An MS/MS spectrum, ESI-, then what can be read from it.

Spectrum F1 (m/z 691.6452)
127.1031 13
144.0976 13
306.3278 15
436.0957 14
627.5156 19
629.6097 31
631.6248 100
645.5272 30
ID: Reads as inorganic or metal-containing ion. Confidence 0.80. RT 451 s. Collision energy 30.

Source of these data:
Sample origin: Homo sapiens
Mass spectrometer: Thermo Q Exactive HF hybrid Orbitrap
Sample metadata: genotype: HADHA mutant; time: 12 days; mass range: lowmz; material: iPSC-derived cardiomyocytes; method: reversed phase C18, negative mode; treatment: fatty acid supplementation
Dataset: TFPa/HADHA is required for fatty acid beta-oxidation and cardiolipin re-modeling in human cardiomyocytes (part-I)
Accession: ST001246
